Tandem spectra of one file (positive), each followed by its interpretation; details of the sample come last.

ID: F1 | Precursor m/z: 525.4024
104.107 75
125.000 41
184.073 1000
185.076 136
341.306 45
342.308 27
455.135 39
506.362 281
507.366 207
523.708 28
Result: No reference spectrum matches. Formula candidates: C26H58N2O6P+ (67% of fragment height). Fragments with one fitting formula: 104.107 C5H14NO+. RT = 2.4 min

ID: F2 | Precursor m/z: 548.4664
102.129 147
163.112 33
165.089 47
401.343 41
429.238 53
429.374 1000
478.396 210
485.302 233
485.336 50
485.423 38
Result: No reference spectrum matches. Formula candidates: C34H62NO4+ (52% of fragment height). RT = 5.4 min

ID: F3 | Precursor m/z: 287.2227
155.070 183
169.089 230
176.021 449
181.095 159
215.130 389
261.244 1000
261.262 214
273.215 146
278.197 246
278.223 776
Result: Tentative composition C16H31O4+. This scan alone may not settle the call. Some main peaks are unassigned, so the spectrum may be mixed. RT = 1.6 min

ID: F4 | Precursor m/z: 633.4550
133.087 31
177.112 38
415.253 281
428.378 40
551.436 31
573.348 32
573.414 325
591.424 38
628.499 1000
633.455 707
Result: Tentative composition C32H66NaO10+. Another ion of the same compound would help confirm this. Some main peaks are unassigned, so the spectrum may be mixed. RT = 2.2 min

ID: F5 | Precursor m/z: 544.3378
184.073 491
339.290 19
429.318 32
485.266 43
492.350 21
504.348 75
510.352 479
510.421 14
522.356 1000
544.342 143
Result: Composition C26H52NNaO7P+; not identified further. Some main peaks are unassigned, so the spectrum may be mixed. RT = 1.7 min

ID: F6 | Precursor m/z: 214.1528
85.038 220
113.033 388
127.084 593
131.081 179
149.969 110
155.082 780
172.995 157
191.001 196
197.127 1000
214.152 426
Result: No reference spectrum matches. No formula scored well. Mass differences fit NH3 to 197.127. Fragments with one fitting formula: 113.033 C4H5N2O2+. RT = 3.7 min

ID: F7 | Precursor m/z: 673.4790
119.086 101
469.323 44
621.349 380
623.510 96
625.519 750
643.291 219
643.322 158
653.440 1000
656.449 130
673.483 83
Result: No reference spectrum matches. No formula scored well. Mass differences fit NH3 to 656.449. Fragments with one fitting formula: 119.086 C9H11+. RT = 5.4 min

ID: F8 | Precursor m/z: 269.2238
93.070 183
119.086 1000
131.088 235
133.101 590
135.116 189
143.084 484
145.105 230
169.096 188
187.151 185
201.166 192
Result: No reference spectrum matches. No formula scored well. Fragments with one fitting formula: 135.116 C10H15+, 133.101 C10H13+, 119.086 C9H11+, 93.070 C7H9+. RT = 2.6 min

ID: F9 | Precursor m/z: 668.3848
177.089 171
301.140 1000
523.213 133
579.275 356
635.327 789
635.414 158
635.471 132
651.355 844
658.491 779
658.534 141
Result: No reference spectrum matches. No formula scored well. Mass differences fit NH3 to 651.355. RT = 3.8 min

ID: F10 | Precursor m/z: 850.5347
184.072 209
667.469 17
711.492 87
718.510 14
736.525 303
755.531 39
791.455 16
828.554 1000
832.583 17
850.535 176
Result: Tentative composition C48H78NNaO8P+. Another ion of the same compound would help confirm this. Some main peaks are unassigned, so the spectrum may be mixed. RT = 5.3 min

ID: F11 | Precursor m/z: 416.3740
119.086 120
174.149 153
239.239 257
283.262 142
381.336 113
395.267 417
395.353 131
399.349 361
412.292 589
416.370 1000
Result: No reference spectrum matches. No formula scored well. Mass differences fit H2O + NH3 to 381.336. Fragments with one fitting formula: 119.086 C9H11+. RT = 3.6 min

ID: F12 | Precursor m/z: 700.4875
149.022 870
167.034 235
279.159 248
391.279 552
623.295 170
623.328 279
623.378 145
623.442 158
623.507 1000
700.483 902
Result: Tentative composition C36H72NNaO8P+. This scan alone may not settle the call. RT = 5.2 min

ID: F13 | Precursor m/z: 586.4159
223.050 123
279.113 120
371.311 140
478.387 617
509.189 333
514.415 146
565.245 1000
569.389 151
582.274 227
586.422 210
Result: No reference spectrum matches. No formula scored well. Mass differences fit NH3 to 569.389. RT = 3.5 min

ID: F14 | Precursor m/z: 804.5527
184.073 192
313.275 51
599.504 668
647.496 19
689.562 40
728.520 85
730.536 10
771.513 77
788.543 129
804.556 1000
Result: C46H79NO8P+; most likely C46H78NO8P as [M+H]+. No structure assigned. RT = 5.4 min.
Peak formulas, by exact mass: m/z 804.556 C46H79NO8P+ precursor; m/z 728.520 C40H75NO8P+ loss of C6H4; m/z 689.562 C43H78O4P+; m/z 599.504 C39H67O4+; m/z 313.275 C19H37O3+; m/z 184.073 C5H15NO4P+

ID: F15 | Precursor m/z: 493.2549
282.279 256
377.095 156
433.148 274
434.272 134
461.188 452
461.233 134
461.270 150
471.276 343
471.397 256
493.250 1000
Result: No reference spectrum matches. No formula scored well. RT = 1.7 min

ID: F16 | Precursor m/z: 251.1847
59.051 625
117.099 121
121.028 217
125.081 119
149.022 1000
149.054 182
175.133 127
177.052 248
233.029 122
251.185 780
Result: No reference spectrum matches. No formula scored well. Fragments with one fitting formula: 125.081 C5H9N4+. RT = 2.7 min

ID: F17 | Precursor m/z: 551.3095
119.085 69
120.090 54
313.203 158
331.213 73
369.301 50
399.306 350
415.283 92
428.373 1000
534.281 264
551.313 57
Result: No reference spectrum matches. No formula scored well. Mass differences fit NH3 to 534.281. Fragments with one fitting formula: 119.085 C9H11+. RT = 2.2 min

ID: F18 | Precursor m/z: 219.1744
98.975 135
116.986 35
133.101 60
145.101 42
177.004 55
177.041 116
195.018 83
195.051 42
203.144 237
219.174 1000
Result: Tentative composition C15H23O+. This scan alone may not settle the call. RT = 3.3 min

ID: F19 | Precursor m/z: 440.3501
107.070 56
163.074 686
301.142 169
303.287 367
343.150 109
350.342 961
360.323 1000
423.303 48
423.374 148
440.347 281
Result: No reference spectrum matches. Formula candidates: C24H46N3O4+ (65% of fragment height). Fragments with one fitting formula: 107.070 C4H11O3+. RT = 4.0 min

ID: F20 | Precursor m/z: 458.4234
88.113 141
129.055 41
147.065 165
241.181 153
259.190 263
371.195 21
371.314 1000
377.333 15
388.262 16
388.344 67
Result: C27H56NO4+; most likely C27H52O4 as [M+NH4]+. No structure assigned. RT = 4.2 min.
Ranked candidates for C27H52O4 [M+NH4]+: 0.06 1-O-hexadecyl 6-O-pentan-2-yl hexanedioate, CCCCCCCCCCCCCCCCOC(=O)CCCCC(=O)OC(C)CCC; 0.04 1-O-hexadecyl 6-O-pentan-3-yl hexanedioate, CCCCCCCCCCCCCCCCOC(=O)CCCCC(=O)OC(CC)CC; 0.90 not listed
Peak formulas, by exact mass: m/z 388.344 C22H46NO4+ loss of C5H10; m/z 371.314 C22H43O4+ loss of C5H13N; m/z 259.190 C14H27O4+; m/z 147.065 C6H11O4+; m/z 129.055 C6H9O3+

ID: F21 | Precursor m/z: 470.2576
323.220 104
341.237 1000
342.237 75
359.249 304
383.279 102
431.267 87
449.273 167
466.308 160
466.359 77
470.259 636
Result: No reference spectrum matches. Formula candidates: C24H40NO6S+ (65% of fragment height). RT = 3.2 min

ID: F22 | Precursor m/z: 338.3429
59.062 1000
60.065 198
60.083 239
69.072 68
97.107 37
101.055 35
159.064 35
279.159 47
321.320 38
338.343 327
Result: Tentative composition C22H44NO+. The call may need more than this one scan. Some main peaks are unassigned, so the spectrum may be mixed. RT = 5.1 min

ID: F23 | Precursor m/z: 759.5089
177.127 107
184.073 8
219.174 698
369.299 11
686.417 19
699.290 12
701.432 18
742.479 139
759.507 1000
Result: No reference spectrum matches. Formula candidates: C50H67N2O4+ (95% of fragment height). Mass differences fit NH3 to 742.479. RT = 4.4 min

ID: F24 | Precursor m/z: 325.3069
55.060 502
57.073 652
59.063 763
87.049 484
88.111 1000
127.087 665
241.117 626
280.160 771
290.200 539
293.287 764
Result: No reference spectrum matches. No formula scored well. RT = 3.9 min

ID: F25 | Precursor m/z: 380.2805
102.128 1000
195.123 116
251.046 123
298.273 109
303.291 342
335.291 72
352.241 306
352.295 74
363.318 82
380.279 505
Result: Tentative composition C22H38NO4+. Class: Benzene and substituted derivatives. RT = 2.8 min.
Peak formulas, by exact mass: m/z 380.279 C22H38NO4+ precursor; m/z 298.273 C18H36NO2+ loss of C4H2O2; m/z 102.128 C6H16N+

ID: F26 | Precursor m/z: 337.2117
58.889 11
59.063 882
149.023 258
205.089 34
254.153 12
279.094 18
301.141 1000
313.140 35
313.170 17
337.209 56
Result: Reads as metal adduct ion. RT = 3.3 min

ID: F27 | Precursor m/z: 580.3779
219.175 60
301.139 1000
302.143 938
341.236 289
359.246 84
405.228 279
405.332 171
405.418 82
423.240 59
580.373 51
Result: Tentative composition C34H50N3O5+. Another ion of the same compound would help confirm this. RT = 3.3 min.
Peak formulas, by exact mass: m/z 580.373 C34H50N3O5+ precursor; m/z 341.236 C22H31NO2+•; m/z 302.143 C20H18N2O+•; m/z 219.175 C15H23O+

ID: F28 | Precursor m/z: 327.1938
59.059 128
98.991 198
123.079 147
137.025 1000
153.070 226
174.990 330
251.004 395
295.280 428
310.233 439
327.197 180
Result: Tentative composition C16H27N2O5+. The call may need more than this one scan. RT = 3.4 min

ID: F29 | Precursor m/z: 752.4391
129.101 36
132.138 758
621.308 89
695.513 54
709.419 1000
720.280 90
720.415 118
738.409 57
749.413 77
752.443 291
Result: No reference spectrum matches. Formula candidates: C43H62NO10+ (62% of fragment height). Mass differences fit CH4O to 720.415. Fragments with one fitting formula: 132.138 C7H18NO+. RT = 4.7 min

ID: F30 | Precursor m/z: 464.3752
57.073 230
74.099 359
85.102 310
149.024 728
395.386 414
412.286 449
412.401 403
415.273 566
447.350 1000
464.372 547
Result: Tentative composition C28H50NO4+. Some main peaks are unassigned, so the spectrum may be mixed. RT = 5.3 min

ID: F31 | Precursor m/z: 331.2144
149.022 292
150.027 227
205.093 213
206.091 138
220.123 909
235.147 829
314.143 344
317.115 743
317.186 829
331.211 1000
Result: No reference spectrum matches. No formula scored well. RT = 2.3 min

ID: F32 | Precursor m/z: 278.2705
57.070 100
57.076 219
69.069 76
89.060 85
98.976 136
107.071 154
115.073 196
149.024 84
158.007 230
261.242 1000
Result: C15H36NO3+; most likely C15H32O3 as [M+NH4]+. No structure assigned. This scan alone may not settle the call. RT = 1.6 min.
Ranked candidates for C15H32O3 [M+NH4]+: 0.17 2-(2-undecoxyethoxy)ethanol, CCCCCCCCCCCOCCOCCO; 0.12 2-[2-(9-methyldecoxy)ethoxy]ethanol, CC(C)CCCCCCCCOCCOCCO; 0.05 2-[2-(8-methyldecoxy)ethoxy]ethanol, CCC(C)CCCCCCCOCCOCCO; 0.66 not listed
Peak formulas, by exact mass: m/z 261.242 C15H33O3+ loss of NH3; m/z 107.071 C4H11O3+; m/z 69.069 C5H9+; m/z 57.070 C4H9+

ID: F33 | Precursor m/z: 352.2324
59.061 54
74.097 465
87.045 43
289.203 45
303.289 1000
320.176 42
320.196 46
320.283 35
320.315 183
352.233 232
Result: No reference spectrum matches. No formula scored well. Fragments with one fitting formula: 74.097 C4H12N+, 59.061 C2H7N2+. RT = 2.8 min

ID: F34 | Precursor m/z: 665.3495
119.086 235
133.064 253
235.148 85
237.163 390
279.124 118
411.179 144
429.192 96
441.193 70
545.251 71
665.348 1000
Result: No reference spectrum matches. Formula candidates: C42H49O7+ (90% of fragment height). Fragments with one fitting formula: 119.086 C9H11+. RT = 4.2 min

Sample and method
Organism: Mus musculus
Genotype: Abca1/Abcg1 double knockout, cone specific
Time: 1 year old
Material: retinal tissue
Dataset: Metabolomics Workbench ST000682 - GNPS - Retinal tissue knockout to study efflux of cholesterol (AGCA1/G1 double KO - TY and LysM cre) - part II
